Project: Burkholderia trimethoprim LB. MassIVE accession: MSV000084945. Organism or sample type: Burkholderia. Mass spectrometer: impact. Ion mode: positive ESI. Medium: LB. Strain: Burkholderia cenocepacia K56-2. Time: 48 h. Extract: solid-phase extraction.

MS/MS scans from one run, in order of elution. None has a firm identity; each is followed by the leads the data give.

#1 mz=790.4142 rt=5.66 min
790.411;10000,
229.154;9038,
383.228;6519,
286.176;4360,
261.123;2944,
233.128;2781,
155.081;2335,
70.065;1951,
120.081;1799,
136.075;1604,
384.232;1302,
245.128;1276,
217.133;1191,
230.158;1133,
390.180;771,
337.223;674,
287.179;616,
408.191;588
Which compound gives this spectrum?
[M+H]+ of C41H55N7O9; probably CCC(C)C(NC(=O)C1CCCN1C(=O)CNC(=O)C1CCCN1C(=O)C(Cc1ccccc1)NC(=O)C1CCCN1C(=O)C(N)Cc1ccc(O)cc1)C(=O)O or a near isomer. Estimated probability 0.73.
Possible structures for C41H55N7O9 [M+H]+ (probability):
- CCC(C)C(NC(=O)C1CCCN1C(=O)CNC(=O)C1CCCN1C(=O)C(Cc1ccccc1)NC(=O)C1CCCN1C(=O)C(N)Cc1ccc(O)cc1)C(=O)O, p=73%
- none of these, p=27%
Peak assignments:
- 70.065 = C4H8N+
- 136.075 = C8H10NO+
- 155.081 = C7H11N2O2+
- 217.133 = C13H17N2O+
- 229.154 = C11H21N2O3+
- 233.128 = C13H17N2O2+
- 245.128 = C14H17N2O2+
- 261.123 = C14H17N2O3+
- 286.176 = C13H24N3O4+
- 390.180 = C23H24N3O3+
- 408.191 = C23H26N3O4+
- 790.411 = precursor

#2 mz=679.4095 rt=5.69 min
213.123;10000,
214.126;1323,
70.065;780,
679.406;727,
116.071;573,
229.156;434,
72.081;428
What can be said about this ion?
Small ions: 116.071 C5H10NO2+, 70.065 C4H8N+.

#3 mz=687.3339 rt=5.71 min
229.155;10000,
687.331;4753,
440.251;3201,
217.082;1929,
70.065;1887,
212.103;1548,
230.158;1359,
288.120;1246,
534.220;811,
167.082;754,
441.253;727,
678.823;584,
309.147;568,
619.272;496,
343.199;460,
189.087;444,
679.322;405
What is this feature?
Small ions: 167.082 C8H11N2O2+, 70.065 C4H8N+.

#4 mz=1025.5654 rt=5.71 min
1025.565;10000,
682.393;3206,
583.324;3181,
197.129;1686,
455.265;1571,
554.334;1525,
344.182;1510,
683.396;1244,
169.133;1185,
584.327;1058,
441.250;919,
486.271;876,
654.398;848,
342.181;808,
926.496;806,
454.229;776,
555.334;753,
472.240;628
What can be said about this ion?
Best ion formula, uncertain: C50H77N10O13+. Estimated probability 0.52.
Peak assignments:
- 169.133 = C9H17N2O+
- 197.129 = C10H17N2O2+
- 342.181 = C19H24N3O3+
- 926.496 = C45H68N9O12+ (loss of C5H9NO)
- 1025.565 = precursor

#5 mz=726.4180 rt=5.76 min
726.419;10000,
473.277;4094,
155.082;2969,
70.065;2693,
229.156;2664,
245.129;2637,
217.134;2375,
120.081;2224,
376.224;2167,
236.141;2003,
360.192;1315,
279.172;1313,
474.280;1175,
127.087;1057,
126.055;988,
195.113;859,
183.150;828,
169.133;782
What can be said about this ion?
Likely formula C37H55N7O8 ([M+H]+, ion C37H56N7O8+). Estimated probability 0.83.
Peak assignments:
- 70.065 = C4H8N+
- 126.055 = C6H8NO2+
- 127.087 = C6H11N2O+
- 155.082 = C7H11N2O2+
- 169.133 = C9H17N2O+
- 195.113 = C10H15N2O2+
- 217.134 = C13H17N2O+
- 229.156 = C11H21N2O3+
- 236.141 = C14H20O3+•
- 245.129 = C14H17N2O2+
- 473.277 = C25H37N4O5+
- 726.419 = precursor

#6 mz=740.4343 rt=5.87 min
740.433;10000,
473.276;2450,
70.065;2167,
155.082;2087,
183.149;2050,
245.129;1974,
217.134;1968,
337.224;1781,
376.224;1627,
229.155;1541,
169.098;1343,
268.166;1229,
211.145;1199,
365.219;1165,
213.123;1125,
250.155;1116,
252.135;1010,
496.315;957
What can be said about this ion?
Likely formula C38H57N7O8 ([M+H]+, ion C38H58N7O8+). Class: Polypeptides. Estimated probability 0.88.
Peak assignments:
- 70.065 = C4H8N+
- 155.082 = C7H11N2O2+
- 169.098 = C8H13N2O2+
- 211.145 = C11H19N2O2+
- 213.123 = C10H17N2O3+
- 217.134 = C13H17N2O+
- 229.155 = C11H21N2O3+
- 245.129 = C14H17N2O2+
- 250.155 = C13H20N3O2+
- 252.135 = C12H18N3O3+
- 268.166 = C13H22N3O3+
- 337.224 = C17H29N4O3+
- 365.219 = C18H29N4O4+
- 473.276 = C25H37N4O5+
- 740.433 = precursor

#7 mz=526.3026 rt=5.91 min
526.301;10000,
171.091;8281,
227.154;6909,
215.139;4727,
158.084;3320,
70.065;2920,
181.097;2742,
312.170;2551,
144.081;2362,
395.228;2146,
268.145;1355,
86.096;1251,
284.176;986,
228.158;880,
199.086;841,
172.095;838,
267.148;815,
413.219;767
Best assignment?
Best ion formula, uncertain: C28H40N5O5+. Estimated probability 0.66.
Possible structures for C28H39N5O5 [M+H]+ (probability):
- CC(C)CC1NC(C(=O)NCC(=O)N2CCCC2C(=O)NC(C(=O)O)C(C)C)Cc2c[nH]c3cccc1c23 (in silico), p=11%
- none of these, p=89%
Peak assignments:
- 70.065 = C4H8N+
- 86.096 = C5H12N+
- 144.081 = C10H10N+
- 158.084 = C10H10N2+•
- 171.091 = C11H11N2+
- 181.097 = C9H13N2O2+
- 199.086 = C12H11N2O+
- 215.139 = C10H19N2O3+
- 227.154 = C15H19N2+
- 267.148 = C17H19N2O+
- 268.145 = C16H18N3O+
- 284.176 = C17H22N3O+
- 312.170 = C18H22N3O2+
- 395.228 = C19H31N4O5+
- 413.219 = C22H29N4O4+
- 526.301 = precursor

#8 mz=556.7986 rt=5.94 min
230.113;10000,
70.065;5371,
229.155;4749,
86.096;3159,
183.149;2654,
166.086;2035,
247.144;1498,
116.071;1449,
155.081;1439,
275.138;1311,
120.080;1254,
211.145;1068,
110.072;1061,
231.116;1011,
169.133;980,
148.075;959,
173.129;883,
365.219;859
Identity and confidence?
Small ions: 173.129 C8H17N2O2+, 169.133 C9H17N2O+, 116.071 C5H10NO2+, 110.072 C5H8N3+, 86.096 C5H12N+, 70.065 C4H8N+.

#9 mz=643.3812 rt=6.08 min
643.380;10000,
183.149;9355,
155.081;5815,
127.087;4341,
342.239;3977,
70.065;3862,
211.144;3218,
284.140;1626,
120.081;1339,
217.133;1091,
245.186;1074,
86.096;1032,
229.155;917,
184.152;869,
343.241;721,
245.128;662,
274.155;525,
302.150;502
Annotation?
[M+H]+ of C33H50N6O7; a weak lead is CCC(C)C(NC(=O)C1CCCN1C(=O)C(Cc1ccccc1)NC(=O)C1CCCN1C(=O)CN)C(=O)NC(CC(C)C)C(=O)O or something close to it. Class: Polypeptides. Estimated probability 0.52.
Possible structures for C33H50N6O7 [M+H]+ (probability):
- CCC(C)C(NC(=O)C(NC(=O)C1CCCN1C(=O)C(Cc1ccccc1)NC(=O)C1CCCN1C(=O)CN)C(C)CC)C(=O)O, p=20%
- CCC(C)C(NC(=O)C1CCCN1C(=O)C(Cc1ccccc1)NC(=O)C1CCCN1C(=O)CN)C(=O)NC(CC(C)C)C(=O)O, p=8%
- none of these, p=72%
Peak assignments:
- 70.065 = C4H8N+
- 86.096 = C5H12N+
- 127.087 = C6H11N2O+
- 155.081 = C7H11N2O2+
- 211.144 = C11H19N2O2+
- 217.133 = C13H17N2O+
- 229.155 = C11H21N2O3+
- 245.128 = C14H17N2O2+
- 245.186 = C12H25N2O3+
- 274.155 = C15H20N3O2+
- 284.140 = C16H18N3O2+
- 302.150 = C16H20N3O3+
- 342.239 = C17H32N3O4+
- 643.380 = precursor

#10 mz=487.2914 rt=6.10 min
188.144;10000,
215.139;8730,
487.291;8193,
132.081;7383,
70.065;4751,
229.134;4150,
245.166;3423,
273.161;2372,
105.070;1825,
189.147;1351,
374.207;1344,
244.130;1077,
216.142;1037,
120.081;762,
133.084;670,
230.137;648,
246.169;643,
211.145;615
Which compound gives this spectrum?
Likely formula C26H38N4O5 ([M+H]+, ion C26H39N4O5+). A better scan would help confirm this. Estimated probability 0.73.
Peak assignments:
- 70.065 = C4H8N+
- 105.070 = C8H9+
- 132.081 = C9H10N+
- 188.144 = C13H18N+
- 211.145 = C11H19N2O2+
- 215.139 = C10H19N2O3+
- 229.134 = C14H17N2O+
- 244.130 = C10H18N3O4+
- 245.166 = C15H21N2O+
- 273.161 = C16H21N2O2+
- 374.207 = C20H28N3O4+
- 487.291 = precursor

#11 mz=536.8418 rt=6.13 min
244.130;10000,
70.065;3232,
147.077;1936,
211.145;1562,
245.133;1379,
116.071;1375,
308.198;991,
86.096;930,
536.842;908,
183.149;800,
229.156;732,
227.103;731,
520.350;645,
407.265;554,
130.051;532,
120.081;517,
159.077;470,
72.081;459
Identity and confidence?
Small ions: 147.077 C5H11N2O3+, 116.071 C5H10NO2+, 86.096 C5H12N+, 70.065 C4H8N+.

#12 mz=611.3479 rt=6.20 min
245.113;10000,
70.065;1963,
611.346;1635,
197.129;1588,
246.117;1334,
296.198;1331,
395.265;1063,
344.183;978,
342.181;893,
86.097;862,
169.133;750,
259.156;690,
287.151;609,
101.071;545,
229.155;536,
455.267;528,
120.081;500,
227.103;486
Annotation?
Small ions: 169.133 C9H17N2O+, 101.071 C4H9N2O+, 86.097 C5H12N+, 70.065 C4H8N+.

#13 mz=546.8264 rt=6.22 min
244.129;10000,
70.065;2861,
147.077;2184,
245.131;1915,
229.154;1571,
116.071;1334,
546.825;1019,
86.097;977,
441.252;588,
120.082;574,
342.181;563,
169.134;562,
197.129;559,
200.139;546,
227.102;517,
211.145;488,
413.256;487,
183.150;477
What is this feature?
Small ions: 169.134 C9H17N2O+, 147.077 C5H11N2O3+, 116.071 C5H10NO2+, 86.097 C5H12N+, 70.065 C4H8N+.

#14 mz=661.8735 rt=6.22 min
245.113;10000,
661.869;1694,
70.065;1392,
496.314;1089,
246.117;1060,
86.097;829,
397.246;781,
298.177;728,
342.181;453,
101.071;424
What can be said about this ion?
Small ions: 86.097 C5H12N+, 70.065 C4H8N+.

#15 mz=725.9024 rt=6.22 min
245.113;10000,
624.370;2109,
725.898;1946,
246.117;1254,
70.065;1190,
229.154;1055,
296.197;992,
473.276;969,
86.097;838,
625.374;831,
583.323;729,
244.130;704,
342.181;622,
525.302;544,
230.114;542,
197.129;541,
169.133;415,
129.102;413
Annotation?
Small ions: 86.097 C5H12N+, 70.065 C4H8N+.

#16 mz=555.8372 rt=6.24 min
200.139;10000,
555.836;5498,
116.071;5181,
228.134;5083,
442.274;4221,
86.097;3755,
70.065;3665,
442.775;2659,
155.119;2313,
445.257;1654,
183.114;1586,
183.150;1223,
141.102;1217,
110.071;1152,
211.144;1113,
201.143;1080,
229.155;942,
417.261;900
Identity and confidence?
Small ions: 141.102 C7H13N2O+, 116.071 C5H10NO2+, 110.071 C5H8N3+, 86.097 C5H12N+, 70.065 C4H8N+.

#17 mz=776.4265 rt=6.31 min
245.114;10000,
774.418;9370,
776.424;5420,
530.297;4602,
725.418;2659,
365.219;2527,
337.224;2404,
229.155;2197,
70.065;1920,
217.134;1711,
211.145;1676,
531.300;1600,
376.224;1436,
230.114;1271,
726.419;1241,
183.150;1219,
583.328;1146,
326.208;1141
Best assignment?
Small ions: 70.065 C4H8N+.

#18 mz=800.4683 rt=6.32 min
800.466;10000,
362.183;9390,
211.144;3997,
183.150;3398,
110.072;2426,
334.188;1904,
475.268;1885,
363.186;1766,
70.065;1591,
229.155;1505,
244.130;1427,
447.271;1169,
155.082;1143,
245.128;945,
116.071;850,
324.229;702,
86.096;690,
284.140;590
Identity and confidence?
Small ions: 155.082 C7H11N2O2+, 110.072 C5H8N3+, 86.096 C5H12N+, 70.065 C4H8N+.

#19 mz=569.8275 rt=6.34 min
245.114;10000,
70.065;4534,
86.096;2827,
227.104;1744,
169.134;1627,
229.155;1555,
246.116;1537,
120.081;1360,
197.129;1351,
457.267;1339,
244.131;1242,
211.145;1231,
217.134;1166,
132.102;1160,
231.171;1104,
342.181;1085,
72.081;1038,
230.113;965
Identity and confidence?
Small ions: 169.134 C9H17N2O+, 132.102 C6H14NO2+, 86.096 C5H12N+, 72.081 C4H10N+, 70.065 C4H8N+.

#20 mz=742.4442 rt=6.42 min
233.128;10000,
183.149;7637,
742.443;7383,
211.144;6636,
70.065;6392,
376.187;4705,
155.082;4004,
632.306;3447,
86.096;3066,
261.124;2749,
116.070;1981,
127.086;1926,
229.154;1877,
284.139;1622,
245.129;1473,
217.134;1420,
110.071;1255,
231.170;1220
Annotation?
Small ions: 155.082 C7H11N2O2+, 116.070 C5H10NO2+, 110.071 C5H8N3+, 86.096 C5H12N+, 70.065 C4H8N+.

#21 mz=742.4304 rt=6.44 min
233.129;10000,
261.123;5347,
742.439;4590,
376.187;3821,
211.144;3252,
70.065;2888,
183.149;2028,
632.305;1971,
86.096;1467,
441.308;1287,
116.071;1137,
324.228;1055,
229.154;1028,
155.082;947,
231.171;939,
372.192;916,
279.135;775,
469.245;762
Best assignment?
Small ions: 155.082 C7H11N2O2+, 116.071 C5H10NO2+, 86.096 C5H12N+, 70.065 C4H8N+.

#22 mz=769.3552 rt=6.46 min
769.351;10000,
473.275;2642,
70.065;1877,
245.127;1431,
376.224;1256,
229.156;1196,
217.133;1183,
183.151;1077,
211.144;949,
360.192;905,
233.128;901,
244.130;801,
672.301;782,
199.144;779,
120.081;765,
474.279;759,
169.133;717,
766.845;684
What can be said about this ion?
Likely formula C39H50N6O9 ([M+Na]+, ion C39H50N6NaO9+). This ion alone may not settle the call. Estimated probability 0.77.
Peak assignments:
- 70.065 = C4H8N+
- 169.133 = C9H17N2O+
- 199.144 = C10H19N2O2+
- 211.144 = C11H19N2O2+
- 217.133 = C13H17N2O+
- 229.156 = C14H22NaO+
- 233.128 = C13H17N2O2+
- 244.130 = C10H18N3O4+
- 245.127 = C12H18N2NaO2+
- 360.192 = C19H26N3O4+
- 769.351 = precursor

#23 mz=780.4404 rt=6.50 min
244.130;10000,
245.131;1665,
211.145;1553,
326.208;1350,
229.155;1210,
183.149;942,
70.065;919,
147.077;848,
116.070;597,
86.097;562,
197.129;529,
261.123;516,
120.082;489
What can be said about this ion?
Small ions: 116.070 C5H10NO2+, 86.097 C5H12N+, 70.065 C4H8N+.

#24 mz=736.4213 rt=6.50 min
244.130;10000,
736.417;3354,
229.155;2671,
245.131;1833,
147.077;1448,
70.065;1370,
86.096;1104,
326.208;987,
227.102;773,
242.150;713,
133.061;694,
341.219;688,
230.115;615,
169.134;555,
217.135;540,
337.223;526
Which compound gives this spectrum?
Small ions: 147.077 C5H11N2O3+, 86.096 C5H12N+, 70.065 C4H8N+.

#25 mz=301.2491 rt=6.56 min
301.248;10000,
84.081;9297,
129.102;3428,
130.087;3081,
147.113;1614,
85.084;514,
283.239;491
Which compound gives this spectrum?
Tentatively Lys-C10:0, CCCCCCCCCC(=O)NC(CCCCN)C(=O)O (C16H32N2O3, [M+H]+). Class: Carboxylic acids and derivatives. Estimated probability 0.66.
Possible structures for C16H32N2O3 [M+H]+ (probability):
- Lys-C10:0, CCCCCCCCCC(=O)NC(CCCCN)C(=O)O, p=66%
- none of these, p=34%
Peak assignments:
- 84.081 = C5H10N+
- 129.102 = C6H13N2O+
- 130.087 = C6H12NO2+
- 147.113 = C6H15N2O2+
- 283.239 = C16H31N2O2+ (loss of H2O)
- 301.248 = precursor
